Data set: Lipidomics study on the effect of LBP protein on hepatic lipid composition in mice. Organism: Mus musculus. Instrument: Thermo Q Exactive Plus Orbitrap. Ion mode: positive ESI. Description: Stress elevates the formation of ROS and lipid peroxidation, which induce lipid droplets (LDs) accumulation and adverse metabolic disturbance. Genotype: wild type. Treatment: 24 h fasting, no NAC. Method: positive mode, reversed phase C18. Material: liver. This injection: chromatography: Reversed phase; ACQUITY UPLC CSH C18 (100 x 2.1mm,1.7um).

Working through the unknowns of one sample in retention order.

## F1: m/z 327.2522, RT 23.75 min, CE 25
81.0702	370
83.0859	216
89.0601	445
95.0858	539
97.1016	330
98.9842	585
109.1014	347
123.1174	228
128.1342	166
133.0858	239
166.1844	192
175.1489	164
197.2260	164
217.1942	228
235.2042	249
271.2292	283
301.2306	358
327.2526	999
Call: Ion formula probably C19H35O4+. Confidence 0.81.
Peaks: 81.0702: C6H9+; 83.0859: C6H11+; 95.0858: C7H11+; 97.1016: C7H13+; 109.1014: C8H13+; 123.1174: C9H15+; 175.1489: C13H19+; 197.2260: C14H29+; 327.2526: C19H35O4+ (precursor)

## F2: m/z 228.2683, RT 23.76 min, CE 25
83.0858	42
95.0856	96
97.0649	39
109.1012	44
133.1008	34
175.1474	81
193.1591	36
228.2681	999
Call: Ion formula probably C15H34N+. The spectrum may be mixed.

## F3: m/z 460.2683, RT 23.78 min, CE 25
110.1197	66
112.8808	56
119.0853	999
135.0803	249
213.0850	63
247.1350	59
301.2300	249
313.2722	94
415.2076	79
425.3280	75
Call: Ion formula probably C26H38NO6+. A better scan would help confirm this. Confidence 0.85.
Peaks: 119.0853: C9H11+; 135.0803: C9H11O+
